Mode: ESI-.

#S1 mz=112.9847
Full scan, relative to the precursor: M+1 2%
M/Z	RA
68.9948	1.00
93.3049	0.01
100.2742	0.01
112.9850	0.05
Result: [M-H]- of C2HF3O2, probably Trifluoroacetic acid, O=C(O)C(F)(F)F. Likely class: Carboxylic acids and derivatives. This scan alone may not settle the call. (p = 0.77). Retention time: 2.1 min. CE 57.
Fragment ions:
112.9850 = C2F3O2- precursor
68.9948 = CF3- (loss of CO2)
Chance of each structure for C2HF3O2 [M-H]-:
0.77 Trifluoroacetic acid, O=C(O)C(F)(F)F
0.23 something else

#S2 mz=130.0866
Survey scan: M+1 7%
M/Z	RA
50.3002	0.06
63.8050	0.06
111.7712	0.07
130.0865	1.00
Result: Best ion formula, uncertain: C6H12NO2-. May be an in-source fragment. Retention time: 2.1 min. CE 57.

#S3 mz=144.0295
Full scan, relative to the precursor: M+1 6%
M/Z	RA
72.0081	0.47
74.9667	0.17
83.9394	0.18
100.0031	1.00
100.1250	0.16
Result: C5H6NO4-; most likely C5H7NO4 as [M-H]-. No structure assigned. (p = 0.74). Retention time: 2.1 min. CE 57.
Fragment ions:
100.0031 = C3H2NO3- (loss of C2H4O)
72.0081 = C2H2NO2- (loss of C3H4O2)

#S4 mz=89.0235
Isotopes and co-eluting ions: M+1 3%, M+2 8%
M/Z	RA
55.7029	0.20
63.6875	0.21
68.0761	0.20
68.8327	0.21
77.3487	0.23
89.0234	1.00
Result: Composition C3H5O3-; not identified further. This scan alone may not settle the call. Much of the strong signal is not assigned to this ion. Retention time: 2.1 min. CE 57.

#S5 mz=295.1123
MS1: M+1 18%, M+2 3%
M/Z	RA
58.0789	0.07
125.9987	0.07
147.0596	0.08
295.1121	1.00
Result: Best ion formula, uncertain: C14H19N2O3S-. This scan alone may not settle the call. (p = 0.74). Retention time: 2.2 min. CE 57.
Fragment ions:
295.1121 = C14H19N2O3S- precursor
147.0596 = C5H11N2OS-

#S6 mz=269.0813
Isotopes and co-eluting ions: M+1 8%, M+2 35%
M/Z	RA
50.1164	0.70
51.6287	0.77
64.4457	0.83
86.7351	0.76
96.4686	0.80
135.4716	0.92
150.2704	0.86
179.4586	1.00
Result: Composition C11H14ClN4O2-; not identified further. Another ion of the same compound would help confirm this. Much of the strong signal is not assigned to this ion. Retention time: 2.2 min. CE 57.

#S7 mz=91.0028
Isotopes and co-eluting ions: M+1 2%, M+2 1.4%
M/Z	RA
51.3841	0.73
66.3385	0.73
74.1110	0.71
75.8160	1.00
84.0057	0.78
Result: Likely inorganic or metal-containing ion. This scan alone may not settle the call. (p = 0.78). Retention time: 2.1 min. CE 57.

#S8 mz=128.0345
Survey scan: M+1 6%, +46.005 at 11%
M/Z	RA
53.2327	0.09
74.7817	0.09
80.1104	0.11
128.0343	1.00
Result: Composition C5H6NO3-; not identified further. This scan alone may not settle the call. Retention time: 2.1 min. CE 57.

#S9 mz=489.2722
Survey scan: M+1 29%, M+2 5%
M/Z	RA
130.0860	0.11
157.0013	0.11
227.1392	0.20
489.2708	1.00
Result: Best ion formula, uncertain: C25H37N4O6-. (p = 0.54). Retention time: 2.1 min. CE 57.
Fragment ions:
489.2708 = C25H37N4O6- precursor
227.1392 = C11H19N2O3-
130.0860 = C6H12NO2-
Chance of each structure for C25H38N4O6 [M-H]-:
0.37 tyrosyl-l-valyl-l-prolyl-l-leucine, CC(C)CC(NC(=O)C1CCCN1C(=O)C(NC(=O)C(N)Cc1ccc(O)cc1)C(C)C)C(=O)O
0.63 something else

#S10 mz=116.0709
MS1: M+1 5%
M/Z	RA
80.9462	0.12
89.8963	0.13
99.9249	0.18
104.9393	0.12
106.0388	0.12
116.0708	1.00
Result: Best ion formula, uncertain: C5H10NO2-. Retention time: 2.2 min. CE 57.

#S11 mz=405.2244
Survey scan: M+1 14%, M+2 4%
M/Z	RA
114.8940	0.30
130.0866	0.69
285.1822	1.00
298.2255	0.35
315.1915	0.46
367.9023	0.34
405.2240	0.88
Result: C18H33N2O8-; most likely C18H34N2O8 as [M-H]-. No structure assigned. This scan alone may not settle the call. (p = 0.76). Retention time: 2.1 min. CE 57.
Fragment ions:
405.2240 = C18H33N2O8- precursor
315.1915 = C15H27N2O5- (loss of C3H6O3)
285.1822 = C14H25N2O4-
130.0866 = C6H12NO2-

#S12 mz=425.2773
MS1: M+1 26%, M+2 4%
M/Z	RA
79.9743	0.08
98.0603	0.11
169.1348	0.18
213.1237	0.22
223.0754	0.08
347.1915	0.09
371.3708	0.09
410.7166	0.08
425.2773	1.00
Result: C21H37N4O5-; most likely C21H38N4O5 as [M-H]-. No structure assigned. This scan alone may not settle the call. (p = 0.89). Retention time: 2.1 min. CE 57.
Fragment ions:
425.2773 = C21H37N4O5- precursor
223.0754 = C15H11O2-
213.1237 = C10H17N2O3-
169.1348 = C9H17N2O-
98.0603 = C5H8NO-
Chance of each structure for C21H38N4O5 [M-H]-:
0.06 CC(C)CC(NC(=O)C(N)C(C)C)C(=O)N1CCCC1C(=O)NC(C(=O)O)C(C)C
0.03 CC(C)CC(N)C(=O)NC(C(=O)N1CCCC1C(=O)NC(C(=O)O)C(C)C)C(C)C (in silico)
0.03 CCC(C)C(NC(=O)C(N)C(C)C)C(=O)N1CCCC1C(=O)NC(C(=O)O)C(C)C (in silico)
0.88 something else

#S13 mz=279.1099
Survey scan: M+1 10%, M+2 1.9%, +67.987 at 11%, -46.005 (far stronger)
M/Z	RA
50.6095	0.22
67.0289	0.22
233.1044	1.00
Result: Composition C12H15N4O4-; not identified further. This scan alone may not settle the call. (p = 0.90). Retention time: 2.1 min. CE 57.
Fragment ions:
233.1044 = C11H13N4O2- (loss of CH2O2)
67.0289 = C3H3N2-

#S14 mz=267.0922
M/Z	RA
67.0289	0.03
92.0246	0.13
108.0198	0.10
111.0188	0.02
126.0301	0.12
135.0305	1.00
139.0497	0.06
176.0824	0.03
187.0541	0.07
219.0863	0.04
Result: Best ion formula, uncertain: C11H15N4O2S-. (p = 0.58) The spectrum may be mixed. Retention time: 2.1 min. CE 57.
Fragment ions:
219.0863 = C10H11N4O2- (loss of CH4S)
187.0541 = C7H11N2O2S- (loss of C4H4N2)
139.0497 = C6H7N2O2-
135.0305 = C5H3N4O-
126.0301 = C4H4N3O2-
108.0198 = C4H2N3O-
92.0246 = C4H2N3-
Chance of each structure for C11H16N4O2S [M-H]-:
0.14 CSCCC1NC(=O)C(Cc2cnc[nH]2)NC1=O (in silico)
0.86 something else

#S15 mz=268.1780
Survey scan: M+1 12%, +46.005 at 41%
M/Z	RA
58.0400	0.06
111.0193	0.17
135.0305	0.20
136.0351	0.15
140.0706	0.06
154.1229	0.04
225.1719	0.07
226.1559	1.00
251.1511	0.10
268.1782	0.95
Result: C12H22N5O2-; most likely C12H23N5O2 as [M-H]-. No structure assigned. Likely class: Carboxylic acids and derivatives. (p = 0.74). Retention time: 2.1 min. CE 57.
Fragment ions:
268.1782 = C12H22N5O2- precursor
251.1511 = C12H19N4O2- (loss of NH3)
226.1559 = C11H20N3O2- (loss of CH2N2)
225.1719 = C11H21N4O- (loss of HNCO)
154.1229 = C9H16NO-
140.0706 = C7H10NO2-
135.0305 = C5H3N4O-
111.0193 = C4H3N2O2-
Chance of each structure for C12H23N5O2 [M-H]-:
0.31 cyclo(L-Leu-Arg), CC(C)CC1NC(=O)C(CCCNC(=N)N)NC1=O
0.04 CCC(C)C1NC(=O)C(CCCNC(=N)N)NC1=O (in silico)
0.65 something else

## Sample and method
Acquired on: Thermo Q Exactive HF hybrid Orbitrap
Study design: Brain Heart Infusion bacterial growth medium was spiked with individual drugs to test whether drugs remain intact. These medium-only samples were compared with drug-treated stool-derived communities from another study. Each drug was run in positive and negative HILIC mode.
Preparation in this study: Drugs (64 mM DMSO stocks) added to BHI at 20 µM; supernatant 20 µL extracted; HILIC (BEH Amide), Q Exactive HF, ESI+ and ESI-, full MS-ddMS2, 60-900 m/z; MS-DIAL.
Sample metadata: dose: 20 µM; medium: Brain Heart Infusion; treatment: Zacopridehydrochloridehydrate; run type: medium control; material: bacterial growth medium
Dataset: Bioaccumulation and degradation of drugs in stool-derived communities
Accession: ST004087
